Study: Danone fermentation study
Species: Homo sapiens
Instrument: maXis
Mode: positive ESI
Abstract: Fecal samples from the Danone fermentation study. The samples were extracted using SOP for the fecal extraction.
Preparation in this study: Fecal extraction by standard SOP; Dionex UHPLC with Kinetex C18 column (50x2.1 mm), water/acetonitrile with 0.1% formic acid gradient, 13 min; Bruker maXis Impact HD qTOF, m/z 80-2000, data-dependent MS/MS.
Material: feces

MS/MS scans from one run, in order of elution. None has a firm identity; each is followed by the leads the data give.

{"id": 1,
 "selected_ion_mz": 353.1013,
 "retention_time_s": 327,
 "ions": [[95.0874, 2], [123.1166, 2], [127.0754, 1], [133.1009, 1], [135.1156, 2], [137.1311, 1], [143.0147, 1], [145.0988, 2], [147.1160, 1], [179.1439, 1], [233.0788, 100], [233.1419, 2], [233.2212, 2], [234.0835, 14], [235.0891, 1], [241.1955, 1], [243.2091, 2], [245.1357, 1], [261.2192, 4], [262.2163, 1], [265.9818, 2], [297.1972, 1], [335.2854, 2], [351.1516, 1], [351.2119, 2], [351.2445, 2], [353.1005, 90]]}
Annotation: Ion C18H18NaO6+, likely [M+Na]+ of C18H18O6; structure open. This scan alone may not settle the call.
Ranked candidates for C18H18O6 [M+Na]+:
18% O=C(OCCOCCOC(=O)c1ccccc1O)c1ccccc1 (in silico)
82% none of these
Peaks:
m/z 233.0788 C11H14NaO4+
m/z 353.1005 precursor

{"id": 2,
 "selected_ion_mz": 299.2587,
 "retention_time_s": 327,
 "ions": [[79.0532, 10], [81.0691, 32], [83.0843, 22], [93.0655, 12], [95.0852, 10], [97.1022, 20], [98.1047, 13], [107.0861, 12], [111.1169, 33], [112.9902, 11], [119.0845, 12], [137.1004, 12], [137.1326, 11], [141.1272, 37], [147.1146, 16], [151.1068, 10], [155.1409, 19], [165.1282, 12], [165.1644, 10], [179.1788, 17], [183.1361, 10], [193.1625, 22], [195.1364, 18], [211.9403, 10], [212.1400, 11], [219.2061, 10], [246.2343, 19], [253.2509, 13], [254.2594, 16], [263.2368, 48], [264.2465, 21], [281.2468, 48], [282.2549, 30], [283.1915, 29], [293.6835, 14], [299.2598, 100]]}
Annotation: Neutral losses: H2O to 281.2468, 2 H2O to 263.2368. Tentative formulas, best first: C18H35O3+ (score 0.86, explains 45%). If C18H35O3+: fragments: 281.2468 C18H33O2+, 263.2368 C18H31O+, 179.1788 C13H23+, 165.1644 C12H21+, 141.1272 C9H17O+, 137.1326 C10H17+, 119.0845 C9H11+, 111.1169 C8H15+, 107.0861 C8H11+, 95.0852 C7H11+, 81.0691 C6H9+, 79.0532 C6H7+. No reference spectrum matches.

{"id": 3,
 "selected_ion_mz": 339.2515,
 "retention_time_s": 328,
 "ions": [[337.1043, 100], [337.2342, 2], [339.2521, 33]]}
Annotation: Tentative composition C18H36NaO4+. Some main peaks are unassigned, so the spectrum may be mixed.

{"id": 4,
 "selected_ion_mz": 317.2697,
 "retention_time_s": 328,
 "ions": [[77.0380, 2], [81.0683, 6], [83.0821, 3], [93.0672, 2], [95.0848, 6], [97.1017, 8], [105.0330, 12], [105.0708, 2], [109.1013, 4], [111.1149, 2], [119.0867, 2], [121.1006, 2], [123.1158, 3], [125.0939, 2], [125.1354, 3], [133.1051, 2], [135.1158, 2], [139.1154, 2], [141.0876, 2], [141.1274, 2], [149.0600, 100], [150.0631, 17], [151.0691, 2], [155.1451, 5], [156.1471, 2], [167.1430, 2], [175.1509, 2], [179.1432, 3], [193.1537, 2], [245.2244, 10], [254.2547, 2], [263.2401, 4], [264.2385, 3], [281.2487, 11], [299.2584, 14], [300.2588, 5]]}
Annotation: Ion C18H37O4+, likely [M+H]+ of C18H36O4; structure open.

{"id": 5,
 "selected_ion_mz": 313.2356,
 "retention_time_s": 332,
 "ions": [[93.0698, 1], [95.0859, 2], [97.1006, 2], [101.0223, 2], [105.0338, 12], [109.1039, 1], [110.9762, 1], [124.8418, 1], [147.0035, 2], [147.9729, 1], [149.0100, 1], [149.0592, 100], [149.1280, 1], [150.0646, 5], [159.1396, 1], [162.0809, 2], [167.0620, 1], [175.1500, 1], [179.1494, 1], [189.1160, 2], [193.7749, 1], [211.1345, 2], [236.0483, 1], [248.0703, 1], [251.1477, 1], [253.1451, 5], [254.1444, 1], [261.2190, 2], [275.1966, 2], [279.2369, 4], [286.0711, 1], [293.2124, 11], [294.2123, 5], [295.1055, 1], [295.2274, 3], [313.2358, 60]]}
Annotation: The ion is C16H34NaO4+. Another ion of the same compound would help confirm this.

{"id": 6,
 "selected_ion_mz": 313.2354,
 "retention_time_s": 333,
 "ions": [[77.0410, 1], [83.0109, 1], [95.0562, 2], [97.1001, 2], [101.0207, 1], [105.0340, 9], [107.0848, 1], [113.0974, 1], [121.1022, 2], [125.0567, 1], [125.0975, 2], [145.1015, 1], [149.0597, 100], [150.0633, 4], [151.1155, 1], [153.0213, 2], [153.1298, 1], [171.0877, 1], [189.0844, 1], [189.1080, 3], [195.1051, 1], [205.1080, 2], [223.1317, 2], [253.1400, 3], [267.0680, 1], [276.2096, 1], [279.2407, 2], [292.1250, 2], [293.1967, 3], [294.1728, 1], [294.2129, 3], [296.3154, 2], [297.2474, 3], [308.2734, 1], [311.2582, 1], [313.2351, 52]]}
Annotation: The ion is C16H34NaO4+. Another ion of the same compound would help confirm this.

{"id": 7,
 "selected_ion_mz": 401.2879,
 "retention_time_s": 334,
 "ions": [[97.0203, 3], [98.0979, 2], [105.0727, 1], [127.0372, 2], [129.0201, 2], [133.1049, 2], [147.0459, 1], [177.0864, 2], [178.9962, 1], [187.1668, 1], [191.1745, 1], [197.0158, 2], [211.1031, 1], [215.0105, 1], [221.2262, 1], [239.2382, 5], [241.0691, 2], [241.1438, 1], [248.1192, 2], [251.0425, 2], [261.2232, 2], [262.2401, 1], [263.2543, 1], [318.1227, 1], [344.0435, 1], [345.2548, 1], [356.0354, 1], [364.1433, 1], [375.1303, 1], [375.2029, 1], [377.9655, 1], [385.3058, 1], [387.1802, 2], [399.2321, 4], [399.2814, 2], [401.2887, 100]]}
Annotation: Tentative composition C20H42NaO6+. Another ion of the same compound would help confirm this.

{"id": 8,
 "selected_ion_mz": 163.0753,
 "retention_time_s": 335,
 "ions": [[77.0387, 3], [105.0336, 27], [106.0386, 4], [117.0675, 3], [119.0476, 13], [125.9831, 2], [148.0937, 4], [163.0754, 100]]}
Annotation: The ion is C10H11O2+. This scan alone may not settle the call.
Ranked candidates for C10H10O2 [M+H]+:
7% Benzoylacetone, CC(=O)CC(=O)c1ccccc1
6% Spiro[bicyclo[4.2.0]octa-1,3,5-triene-7,2'-[1,3]dioxolane], c1ccc2c(c1)CC21OCCO1
4% Allyl benzoate, C=CCOC(=O)c1ccccc1
83% none of these
Peaks:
m/z 77.0387 C6H5+ (C4H6O2 lost)
m/z 105.0336 C7H5O+ (C3H6O lost)
m/z 163.0754 precursor

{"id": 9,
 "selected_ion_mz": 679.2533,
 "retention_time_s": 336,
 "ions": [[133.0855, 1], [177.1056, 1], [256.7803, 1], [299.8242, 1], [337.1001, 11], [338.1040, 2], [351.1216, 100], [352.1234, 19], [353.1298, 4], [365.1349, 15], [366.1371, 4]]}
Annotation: Tentative composition C38H40NaO10+.
Peaks:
m/z 351.1216 C21H19O5+
m/z 365.1349 C20H22NaO5+

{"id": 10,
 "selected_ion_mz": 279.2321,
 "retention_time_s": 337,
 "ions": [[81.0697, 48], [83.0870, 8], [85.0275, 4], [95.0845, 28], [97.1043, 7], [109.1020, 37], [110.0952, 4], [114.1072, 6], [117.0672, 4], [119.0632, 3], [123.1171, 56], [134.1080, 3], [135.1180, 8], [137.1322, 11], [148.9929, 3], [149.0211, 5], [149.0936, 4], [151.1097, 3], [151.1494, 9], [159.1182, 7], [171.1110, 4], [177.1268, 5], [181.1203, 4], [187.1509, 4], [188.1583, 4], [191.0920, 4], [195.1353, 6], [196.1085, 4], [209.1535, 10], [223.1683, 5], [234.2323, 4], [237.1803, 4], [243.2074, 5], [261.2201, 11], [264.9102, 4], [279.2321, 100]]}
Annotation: The ion is C18H31O2+. This scan alone may not settle the call.
Peaks:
m/z 81.0697 C6H9+
m/z 85.0275 C4H5O2+
m/z 95.0845 C7H11+
m/z 109.1020 C8H13+
m/z 123.1171 C9H15+
m/z 137.1322 C10H17+
m/z 177.1268 C12H17O+
m/z 209.1535 C13H21O2+ (C5H10 lost)
m/z 223.1683 C14H23O2+ (C4H8 lost)
m/z 279.2321 precursor

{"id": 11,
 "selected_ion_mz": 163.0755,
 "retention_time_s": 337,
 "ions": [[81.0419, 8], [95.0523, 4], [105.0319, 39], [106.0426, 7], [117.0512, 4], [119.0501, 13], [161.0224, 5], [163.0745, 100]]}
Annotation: Ion C10H11O2+, likely [M+H]+ of C10H10O2; structure open.

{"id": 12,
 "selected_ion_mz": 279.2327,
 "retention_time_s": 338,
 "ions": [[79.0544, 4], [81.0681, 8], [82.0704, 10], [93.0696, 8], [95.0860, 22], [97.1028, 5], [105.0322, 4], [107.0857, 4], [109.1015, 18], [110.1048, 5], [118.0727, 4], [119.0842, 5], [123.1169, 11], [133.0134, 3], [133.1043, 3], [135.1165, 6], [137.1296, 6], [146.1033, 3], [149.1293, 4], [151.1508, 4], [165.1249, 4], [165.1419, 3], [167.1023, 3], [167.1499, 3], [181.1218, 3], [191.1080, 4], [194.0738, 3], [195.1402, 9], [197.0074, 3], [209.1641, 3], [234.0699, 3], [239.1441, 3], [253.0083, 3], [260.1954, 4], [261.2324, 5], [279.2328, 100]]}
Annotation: The ion is C18H31O2+.

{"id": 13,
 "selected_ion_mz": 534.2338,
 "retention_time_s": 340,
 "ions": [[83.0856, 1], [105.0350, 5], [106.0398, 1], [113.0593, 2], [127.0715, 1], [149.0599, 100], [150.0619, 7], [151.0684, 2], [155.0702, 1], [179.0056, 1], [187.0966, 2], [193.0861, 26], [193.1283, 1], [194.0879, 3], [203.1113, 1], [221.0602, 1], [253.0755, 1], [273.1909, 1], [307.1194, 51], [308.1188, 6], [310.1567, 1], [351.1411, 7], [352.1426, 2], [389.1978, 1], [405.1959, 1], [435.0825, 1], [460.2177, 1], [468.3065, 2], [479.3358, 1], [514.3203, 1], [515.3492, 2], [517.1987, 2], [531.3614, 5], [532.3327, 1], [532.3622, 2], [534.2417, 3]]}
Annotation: Tentative composition C27H36NO10+. Another ion of the same compound would help confirm this.
Peaks:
m/z 149.0599 C9H9O2+
m/z 193.0861 C11H13O3+
m/z 307.1194 C19H17NO3+•

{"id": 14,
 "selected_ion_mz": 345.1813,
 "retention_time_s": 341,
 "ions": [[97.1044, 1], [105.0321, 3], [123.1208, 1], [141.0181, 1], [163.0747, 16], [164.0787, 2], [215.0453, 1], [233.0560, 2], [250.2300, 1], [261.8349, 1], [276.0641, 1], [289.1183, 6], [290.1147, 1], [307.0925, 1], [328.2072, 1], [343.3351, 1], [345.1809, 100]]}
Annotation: The ion is C19H25N2O4+. This scan alone may not settle the call.
Peaks:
m/z 163.0747 C10H11O2+
m/z 215.0453 C11H7N2O3+
m/z 233.0560 C11H9N2O4+
m/z 289.1183 C15H17N2O4+ (C4H8 lost)
m/z 345.1809 precursor

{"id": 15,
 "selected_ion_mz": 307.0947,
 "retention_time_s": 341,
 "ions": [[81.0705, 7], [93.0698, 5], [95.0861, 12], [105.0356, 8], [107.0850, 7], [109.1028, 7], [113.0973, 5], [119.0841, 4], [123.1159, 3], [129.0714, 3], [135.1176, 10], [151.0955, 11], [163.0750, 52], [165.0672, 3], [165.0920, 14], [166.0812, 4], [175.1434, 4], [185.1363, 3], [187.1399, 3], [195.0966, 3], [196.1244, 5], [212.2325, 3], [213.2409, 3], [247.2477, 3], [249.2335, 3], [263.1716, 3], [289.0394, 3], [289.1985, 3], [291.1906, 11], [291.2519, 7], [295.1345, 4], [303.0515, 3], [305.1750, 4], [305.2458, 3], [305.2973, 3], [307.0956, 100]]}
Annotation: Tentative composition C17H16NaO4+. This scan alone may not settle the call.
Ranked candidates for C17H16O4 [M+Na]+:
25% Flavokawain b, COc1cc(O)c(C(=O)C=Cc2ccccc2)c(OC)c1
4% COc1cc(O)c2c(c1C)OC(c1ccccc1)CC2=O
4% COc1cc2c(c(O)c1C)C(=O)CC(c1ccccc1)O2
3% Alpinetin Methyl Ether, COc1cc(OC)c2c(c1)OC(c1ccccc1)CC2=O
3% 3-(2,4-dimethoxyphenyl)-1-(2-hydroxyphenyl)prop-2-en-1-one, COc1ccc(C=CC(=O)c2ccccc2O)c(OC)c1
61% none of these
Peaks:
m/z 81.0705 C6H9+
m/z 93.0698 C7H9+
m/z 95.0861 C7H11+
m/z 107.0850 C8H11+
m/z 163.0750 C10H11O2+
m/z 307.0956 precursor
